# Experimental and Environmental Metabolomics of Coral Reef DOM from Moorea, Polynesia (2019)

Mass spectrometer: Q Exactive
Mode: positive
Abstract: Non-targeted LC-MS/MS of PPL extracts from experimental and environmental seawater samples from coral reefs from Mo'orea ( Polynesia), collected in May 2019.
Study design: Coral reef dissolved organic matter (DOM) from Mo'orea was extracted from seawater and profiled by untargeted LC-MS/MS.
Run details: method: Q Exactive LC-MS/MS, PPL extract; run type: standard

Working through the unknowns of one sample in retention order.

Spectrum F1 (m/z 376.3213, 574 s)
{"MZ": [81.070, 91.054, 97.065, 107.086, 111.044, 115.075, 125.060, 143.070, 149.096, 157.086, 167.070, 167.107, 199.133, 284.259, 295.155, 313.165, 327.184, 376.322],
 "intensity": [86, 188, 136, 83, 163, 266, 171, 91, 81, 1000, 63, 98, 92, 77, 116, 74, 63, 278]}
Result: By mass alone: 167.107 C10H15O2+, 167.070 C9H11O3+, 157.086 C8H13O3+, 149.096 C10H13O+, 143.070 C7H11O3+, 125.060 C7H9O2+, 115.075 C6H11O2+, 111.044 C6H7O2+, 107.086 C8H11+, 97.065 C6H9O+, 91.054 C7H7+, 81.070 C6H9+.

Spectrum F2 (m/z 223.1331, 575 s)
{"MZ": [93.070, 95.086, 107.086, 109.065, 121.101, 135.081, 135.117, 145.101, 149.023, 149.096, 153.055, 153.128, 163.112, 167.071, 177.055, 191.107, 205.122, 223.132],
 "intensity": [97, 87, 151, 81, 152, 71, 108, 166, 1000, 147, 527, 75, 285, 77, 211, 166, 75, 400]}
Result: C13H19O3+; most likely C13H18O3 as [M+H]+. No structure assigned. Estimated probability 0.76.
Peak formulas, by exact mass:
  93.070: C7H9+
  95.086: C7H11+
  107.086: C8H11+
  109.065: C7H9O+
  121.101: C9H13+
  135.081: C9H11O+ loss of C4H8O2
  135.117: C10H15+ loss of C3H4O3
  145.101: C11H13+ loss of C2H6O3
  149.096: C10H13O+ loss of C3H6O2
  153.055: C8H9O3+ loss of C5H10
  153.128: C10H17O+ loss of C3H2O2
  163.112: C11H15O+ loss of C2H4O2
  167.071: C9H11O3+ loss of C4H8
  191.107: C12H15O2+ loss of CH4O
  205.122: C13H17O2+ loss of H2O
  223.132: precursor

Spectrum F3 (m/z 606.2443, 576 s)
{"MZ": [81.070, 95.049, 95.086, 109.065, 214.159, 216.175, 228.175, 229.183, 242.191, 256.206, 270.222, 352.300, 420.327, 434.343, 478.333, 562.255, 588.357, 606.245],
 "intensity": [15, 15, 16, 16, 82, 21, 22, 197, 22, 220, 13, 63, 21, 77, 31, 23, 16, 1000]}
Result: Neutral losses: CO2 to 562.255. By mass alone: 109.065 C7H9O+, 95.086 C7H11+, 95.049 C6H7O+, 81.070 C6H9+.

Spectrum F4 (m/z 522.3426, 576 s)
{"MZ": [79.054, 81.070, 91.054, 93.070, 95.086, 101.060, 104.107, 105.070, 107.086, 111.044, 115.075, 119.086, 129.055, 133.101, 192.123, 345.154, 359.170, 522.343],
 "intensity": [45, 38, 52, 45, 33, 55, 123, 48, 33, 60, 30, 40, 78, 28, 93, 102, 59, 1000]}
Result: The ion is C29H48NO7+. A better scan would help confirm this. Estimated probability 0.91.
Peak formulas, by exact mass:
  79.054: C6H7+
  81.070: C6H9+
  91.054: C7H7+
  93.070: C7H9+
  95.086: C7H11+
  101.060: C5H9O2+
  104.107: C5H14NO+
  105.070: C8H9+
  107.086: C8H11+
  111.044: C6H7O2+
  115.075: C6H11O2+
  119.086: C9H11+
  129.055: C6H9O3+
  133.101: C10H13+
  192.123: C8H18NO4+
  522.343: precursor

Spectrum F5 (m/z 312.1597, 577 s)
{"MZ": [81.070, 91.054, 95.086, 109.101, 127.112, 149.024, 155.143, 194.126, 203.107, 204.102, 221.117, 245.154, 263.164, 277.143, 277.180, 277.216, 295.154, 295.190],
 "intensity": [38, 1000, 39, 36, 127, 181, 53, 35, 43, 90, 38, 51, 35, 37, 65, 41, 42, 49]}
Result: Tentative composition C19H22NO3+. Estimated probability 0.84.
Peak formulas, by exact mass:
  91.054: C7H7+
  127.112: C8H15O+
  149.024: C8H5O3+
  203.107: C13H15O2+
  204.102: C12H14NO2+
  245.154: C16H21O2+ loss of C3HNO

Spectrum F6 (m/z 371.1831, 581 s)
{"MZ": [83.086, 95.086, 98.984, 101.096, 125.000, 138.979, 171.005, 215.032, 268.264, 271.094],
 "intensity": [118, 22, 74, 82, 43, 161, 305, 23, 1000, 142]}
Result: C15H32O8P+; most likely C15H31O8P as [M+H]+. No structure assigned. Some main peaks are unassigned, so the spectrum may be mixed.

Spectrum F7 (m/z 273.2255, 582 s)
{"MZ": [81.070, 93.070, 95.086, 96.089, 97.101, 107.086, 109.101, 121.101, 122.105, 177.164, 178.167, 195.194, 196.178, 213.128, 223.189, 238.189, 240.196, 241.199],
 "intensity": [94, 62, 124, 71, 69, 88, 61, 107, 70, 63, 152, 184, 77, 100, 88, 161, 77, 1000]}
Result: The ion is C15H30NO3+. The selected precursor is its M+1 isotope peak.

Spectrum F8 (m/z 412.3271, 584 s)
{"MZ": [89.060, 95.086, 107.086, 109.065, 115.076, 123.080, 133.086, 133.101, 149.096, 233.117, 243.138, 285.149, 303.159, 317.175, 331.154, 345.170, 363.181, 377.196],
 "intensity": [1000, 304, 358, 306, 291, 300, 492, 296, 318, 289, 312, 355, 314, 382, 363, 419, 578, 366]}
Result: C20H46NO7+; most likely C20H42O7 as [M+NH4]+. No structure assigned. Class: Organooxygen compounds. A better scan would help confirm this. Estimated probability 0.92.
Chance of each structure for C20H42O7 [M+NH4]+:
  CCCCCCCCOCCOCCOCCOCCOCCOCCO: 39%
  CCCCC(CC)COCCOCCOCCOCCOCCOCCO: 3%
  not listed: 58%
Peak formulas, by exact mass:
  89.060: C4H9O2+
  95.086: C7H11+
  107.086: C8H11+
  109.065: C7H9O+
  115.076: C6H11O2+
  123.080: C8H11O+
  133.086: C6H13O3+
  133.101: C10H13+
  149.096: C10H13O+

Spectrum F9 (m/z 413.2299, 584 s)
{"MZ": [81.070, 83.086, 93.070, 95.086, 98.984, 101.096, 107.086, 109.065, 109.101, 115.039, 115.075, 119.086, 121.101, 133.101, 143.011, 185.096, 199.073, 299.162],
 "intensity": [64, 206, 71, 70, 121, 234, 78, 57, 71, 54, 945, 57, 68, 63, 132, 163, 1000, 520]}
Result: C18H38O8P+; most likely C18H37O8P as [M+H]+. No structure assigned. Estimated probability 0.87.
Peak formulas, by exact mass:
  81.070: C6H9+
  83.086: C6H11+
  93.070: C7H9+
  95.086: C7H11+
  98.984: H4O4P+
  101.096: C6H13O+
  107.086: C8H11+
  109.065: C7H9O+
  109.101: C8H13+
  115.039: C5H7O3+
  115.075: C6H11O2+
  119.086: C9H11+
  121.101: C9H13+
  133.101: C10H13+
  143.011: C2H8O5P+
  185.096: C13H13O+
  199.073: C6H16O5P+
  299.162: C12H28O6P+

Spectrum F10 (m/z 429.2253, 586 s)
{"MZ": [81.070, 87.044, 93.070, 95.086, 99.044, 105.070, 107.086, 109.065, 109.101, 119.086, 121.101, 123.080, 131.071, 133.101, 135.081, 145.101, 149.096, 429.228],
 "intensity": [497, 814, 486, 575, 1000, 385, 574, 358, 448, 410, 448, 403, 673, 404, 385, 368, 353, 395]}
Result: C23H34NaO6+; most likely C23H34O6 as [M+Na]+. No structure assigned. This ion alone may not settle the call. Estimated probability 0.77.
Peak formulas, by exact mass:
  81.070: C6H9+
  87.044: C4H7O2+
  93.070: C7H9+
  95.086: C7H11+
  99.044: C5H7O2+
  105.070: C8H9+
  107.086: C8H11+
  109.065: C7H9O+
  109.101: C8H13+
  119.086: C9H11+
  121.101: C9H13+
  123.080: C8H11O+
  131.071: C6H11O3+
  133.101: C10H13+
  135.081: C9H11O+
  145.101: C11H13+
  149.096: C10H13O+
  429.228: precursor

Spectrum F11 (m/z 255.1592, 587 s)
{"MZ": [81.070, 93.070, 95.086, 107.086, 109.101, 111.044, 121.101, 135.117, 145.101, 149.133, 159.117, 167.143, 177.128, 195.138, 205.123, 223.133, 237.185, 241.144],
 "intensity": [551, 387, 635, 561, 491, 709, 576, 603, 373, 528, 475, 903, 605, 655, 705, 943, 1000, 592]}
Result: The ion is C14H23O4+. May be an in-source fragment. Estimated probability 0.99.
Peak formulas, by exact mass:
  81.070: C6H9+
  93.070: C7H9+
  95.086: C7H11+
  107.086: C8H11+
  109.101: C8H13+
  111.044: C6H7O2+
  121.101: C9H13+
  135.117: C10H15+
  145.101: C11H13+
  149.133: C11H17+
  159.117: C12H15+ loss of C2H8O4
  167.143: C11H19O+ loss of C3H4O3
  177.128: C12H17O+ loss of C2H6O3
  195.138: C12H19O2+ loss of C2H4O2
  205.123: C13H17O2+ loss of CH6O2
  223.133: C13H19O3+ loss of CH4O
  241.144: C13H21O4+ loss of CH2

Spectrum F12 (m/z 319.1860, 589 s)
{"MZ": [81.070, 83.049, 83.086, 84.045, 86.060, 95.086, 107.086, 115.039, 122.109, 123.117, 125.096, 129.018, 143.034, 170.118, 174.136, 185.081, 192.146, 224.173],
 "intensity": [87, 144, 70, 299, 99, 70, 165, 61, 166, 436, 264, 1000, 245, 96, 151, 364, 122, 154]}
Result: By mass alone: 170.118 C9H16NO2+, 143.034 C6H7O4+, 129.018 C5H5O4+, 125.096 C8H13O+, 123.117 C9H15+, 115.039 C5H7O3+, 107.086 C8H11+, 95.086 C7H11+, 86.060 C4H8NO+, 84.045 C4H6NO+, 83.086 C6H11+, 83.049 C5H7O+, 81.070 C6H9+.

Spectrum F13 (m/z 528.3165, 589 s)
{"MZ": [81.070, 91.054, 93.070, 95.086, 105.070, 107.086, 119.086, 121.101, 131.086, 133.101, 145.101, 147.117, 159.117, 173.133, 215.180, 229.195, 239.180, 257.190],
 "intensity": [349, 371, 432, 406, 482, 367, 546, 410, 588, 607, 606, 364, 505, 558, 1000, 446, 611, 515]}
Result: Tentative composition C27H46NO9+. Estimated probability 0.60.
Peak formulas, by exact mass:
  81.070: C6H9+
  91.054: C7H7+
  93.070: C7H9+
  95.086: C7H11+
  105.070: C8H9+
  107.086: C8H11+
  119.086: C9H11+
  121.101: C9H13+
  131.086: C10H11+
  133.101: C10H13+
  145.101: C11H13+
  147.117: C11H15+
  159.117: C12H15+
  173.133: C13H17+
  215.180: C16H23+
  229.195: C17H25+
  239.180: C18H23+
  257.190: C18H25O+

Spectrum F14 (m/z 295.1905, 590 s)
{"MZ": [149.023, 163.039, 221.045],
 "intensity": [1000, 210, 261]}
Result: Tentative composition C17H27O4+. Estimated probability 0.55.
Peak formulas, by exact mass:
  149.023: C8H5O3+

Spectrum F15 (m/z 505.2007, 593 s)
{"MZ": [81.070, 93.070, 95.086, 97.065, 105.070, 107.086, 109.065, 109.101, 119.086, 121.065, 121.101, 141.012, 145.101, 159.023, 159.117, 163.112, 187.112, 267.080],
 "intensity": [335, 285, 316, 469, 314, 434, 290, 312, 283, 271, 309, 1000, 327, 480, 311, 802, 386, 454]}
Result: Formula candidates: C25H33N2O7S+, score 0.61. Assuming C25H33N2O7S+: assigned ions: 187.112 C13H15O+, 163.112 C11H15O+, 159.117 C12H15+, 145.101 C11H13+, 141.012 C5H5N2OS+, 121.101 C9H13+, 121.065 C8H9O+, 119.086 C9H11+, 109.101 C8H13+, 109.065 C7H9O+, 107.086 C8H11+, 105.070 C8H9+, 97.065 C6H9O+, 95.086 C7H11+, 93.070 C7H9+, 81.070 C6H9+.

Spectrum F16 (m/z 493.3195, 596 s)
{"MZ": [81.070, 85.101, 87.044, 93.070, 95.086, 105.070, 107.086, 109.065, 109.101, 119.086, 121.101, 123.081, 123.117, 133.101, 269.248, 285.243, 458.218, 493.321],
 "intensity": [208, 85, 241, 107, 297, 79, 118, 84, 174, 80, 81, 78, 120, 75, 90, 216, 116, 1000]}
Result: By mass alone: 133.101 C10H13+, 123.117 C9H15+, 123.081 C8H11O+, 121.101 C9H13+, 119.086 C9H11+, 109.101 C8H13+, 109.065 C7H9O+, 107.086 C8H11+, 105.070 C8H9+, 95.086 C7H11+, 93.070 C7H9+, 87.044 C4H7O2+, 85.101 C6H13+, 81.070 C6H9+. Formula candidates: C25H49O7S+, score 0.17.

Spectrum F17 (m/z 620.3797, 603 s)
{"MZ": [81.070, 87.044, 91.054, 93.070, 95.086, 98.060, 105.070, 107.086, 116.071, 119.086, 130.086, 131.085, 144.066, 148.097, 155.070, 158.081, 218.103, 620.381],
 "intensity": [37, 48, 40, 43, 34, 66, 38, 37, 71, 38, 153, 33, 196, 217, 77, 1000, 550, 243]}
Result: Tentative composition C34H54NO9+. A better scan would help confirm this. Estimated probability 0.77.
Peak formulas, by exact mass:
  87.044: C4H7O2+
  91.054: C7H7+
  93.070: C7H9+
  155.070: C8H11O3+
  158.081: C7H12NO3+
  218.103: C9H16NO5+
  620.381: precursor

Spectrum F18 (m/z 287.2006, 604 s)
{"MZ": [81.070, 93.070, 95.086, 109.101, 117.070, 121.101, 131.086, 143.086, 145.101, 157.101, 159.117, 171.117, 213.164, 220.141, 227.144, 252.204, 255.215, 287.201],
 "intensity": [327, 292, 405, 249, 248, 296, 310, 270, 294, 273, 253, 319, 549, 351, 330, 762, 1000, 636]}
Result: The ion is C19H27O2+. Estimated probability 0.93.
Peak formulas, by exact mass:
  81.070: C6H9+
  93.070: C7H9+
  95.086: C7H11+
  109.101: C8H13+
  117.070: C9H9+
  121.101: C9H13+
  131.086: C10H11+
  143.086: C11H11+
  145.101: C11H13+
  157.101: C12H13+
  159.117: C12H15+
  171.117: C13H15+
  213.164: C16H21+ loss of C3H6O2
  227.144: C16H19O+ loss of C3H8O
  287.201: precursor

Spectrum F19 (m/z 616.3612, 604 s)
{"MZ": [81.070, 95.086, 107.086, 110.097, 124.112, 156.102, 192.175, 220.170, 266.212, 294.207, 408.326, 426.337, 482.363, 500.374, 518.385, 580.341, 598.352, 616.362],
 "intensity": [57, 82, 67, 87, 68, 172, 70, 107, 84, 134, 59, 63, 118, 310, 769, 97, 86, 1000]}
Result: Neutral losses: H2O to 598.352, 2 H2O to 580.341, H3PO4 to 518.385. By mass alone: 156.102 C8H14NO2+, 124.112 C8H14N+, 110.097 C7H12N+, 107.086 C8H11+, 95.086 C7H11+, 81.070 C6H9+. Formula candidates: C33H55KNO7+, score 0.27.

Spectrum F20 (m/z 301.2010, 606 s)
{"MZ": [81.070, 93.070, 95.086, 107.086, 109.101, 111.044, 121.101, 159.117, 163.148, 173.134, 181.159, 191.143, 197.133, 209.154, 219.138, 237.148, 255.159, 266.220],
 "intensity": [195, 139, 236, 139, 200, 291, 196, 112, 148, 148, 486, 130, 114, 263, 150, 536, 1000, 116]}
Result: C16H29O5+; most likely C16H28O5 as [M+H]+. No structure assigned. Estimated probability 0.85.
Peak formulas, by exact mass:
  81.070: C6H9+
  93.070: C7H9+
  95.086: C7H11+
  107.086: C8H11+
  109.101: C8H13+
  111.044: C6H7O2+
  121.101: C9H13+
  159.117: C12H15+
  163.148: C12H19+
  173.134: C13H17+
  181.159: C12H21O+
  191.143: C13H19O+
  197.133: C15H17+
  209.154: C13H21O2+ loss of C3H8O3
  219.138: C14H19O2+ loss of C2H10O3
  237.148: C14H21O3+ loss of C2H8O2
  255.159: C14H23O4+ loss of C2H6O

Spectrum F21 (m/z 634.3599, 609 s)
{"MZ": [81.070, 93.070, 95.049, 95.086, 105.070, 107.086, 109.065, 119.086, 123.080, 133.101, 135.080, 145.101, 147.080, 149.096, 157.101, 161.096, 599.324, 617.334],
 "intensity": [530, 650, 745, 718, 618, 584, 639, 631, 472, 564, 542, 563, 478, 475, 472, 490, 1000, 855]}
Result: Tentative composition C34H52NO10+. Estimated probability 0.57.
Peak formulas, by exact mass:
  81.070: C6H9+
  93.070: C7H9+
  95.049: C6H7O+
  95.086: C7H11+
  105.070: C8H9+
  107.086: C8H11+
  109.065: C7H9O+
  119.086: C9H11+
  123.080: C8H11O+
  133.101: C10H13+
  135.080: C9H11O+
  145.101: C11H13+
  147.080: C10H11O+
  149.096: C10H13O+
  157.101: C12H13+
  161.096: C11H13O+
  599.324: C34H47O9+ loss of H2O + NH3
  617.334: C34H49O10+ loss of NH3

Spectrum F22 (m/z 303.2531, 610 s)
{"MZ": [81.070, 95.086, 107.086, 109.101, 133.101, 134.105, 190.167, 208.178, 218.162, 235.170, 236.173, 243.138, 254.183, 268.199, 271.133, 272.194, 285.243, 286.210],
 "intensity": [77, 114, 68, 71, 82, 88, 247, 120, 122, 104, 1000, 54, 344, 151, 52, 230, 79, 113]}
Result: C17H35O4+; most likely C17H34O4 as [M+H]+. No structure assigned. Some main peaks are unassigned, so the spectrum may be mixed.

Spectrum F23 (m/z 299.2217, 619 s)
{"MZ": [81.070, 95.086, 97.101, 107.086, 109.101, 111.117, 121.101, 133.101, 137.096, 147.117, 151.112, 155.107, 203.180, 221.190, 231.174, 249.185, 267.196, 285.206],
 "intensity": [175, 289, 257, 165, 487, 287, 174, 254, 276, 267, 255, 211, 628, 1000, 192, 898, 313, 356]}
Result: A weak lead: FA 16:2;O2 methyl ester, C17H30O4, [M+H]+. Estimated probability 0.53.
Peak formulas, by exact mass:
  81.070: C6H9+
  95.086: C7H11+
  97.101: C7H13+
  107.086: C8H11+
  109.101: C8H13+
  111.117: C8H15+
  121.101: C9H13+
  133.101: C10H13+
  137.096: C9H13O+
  147.117: C11H15+
  151.112: C10H15O+
  155.107: C9H15O2+
  203.180: C15H23+ loss of C2H8O4
  221.190: C15H25O+ loss of C2H6O3
  231.174: C16H23O+ loss of CH8O3
  249.185: C16H25O2+ loss of CH6O2
  267.196: C16H27O3+ loss of CH4O
  285.206: C16H29O4+ loss of CH2

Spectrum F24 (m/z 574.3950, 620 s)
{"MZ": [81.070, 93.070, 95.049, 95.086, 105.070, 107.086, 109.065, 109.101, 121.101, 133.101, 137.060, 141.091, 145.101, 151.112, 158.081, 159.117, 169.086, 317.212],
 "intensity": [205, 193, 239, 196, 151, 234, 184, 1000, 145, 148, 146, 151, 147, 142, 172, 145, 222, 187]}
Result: Tentative composition C30H56NO9+. This ion alone may not settle the call. Estimated probability 0.83.
Peak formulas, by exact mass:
  81.070: C6H9+
  93.070: C7H9+
  95.049: C6H7O+
  95.086: C7H11+
  105.070: C8H9+
  107.086: C8H11+
  109.065: C7H9O+
  109.101: C8H13+
  121.101: C9H13+
  133.101: C10H13+
  137.060: C8H9O2+
  141.091: C8H13O2+
  145.101: C11H13+
  151.112: C10H15O+
  158.081: C7H12NO3+
  159.117: C12H15+
  169.086: C9H13O3+

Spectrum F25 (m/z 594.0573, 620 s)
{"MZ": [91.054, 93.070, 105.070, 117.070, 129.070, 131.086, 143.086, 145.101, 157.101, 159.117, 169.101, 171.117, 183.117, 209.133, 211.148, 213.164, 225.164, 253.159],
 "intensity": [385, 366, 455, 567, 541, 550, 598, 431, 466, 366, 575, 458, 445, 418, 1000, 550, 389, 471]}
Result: By mass alone: 171.117 C13H15+, 169.101 C13H13+, 159.117 C12H15+, 157.101 C12H13+, 145.101 C11H13+, 143.086 C11H11+, 131.086 C10H11+, 129.070 C10H9+, 117.070 C9H9+, 105.070 C8H9+, 93.070 C7H9+, 91.054 C7H7+.
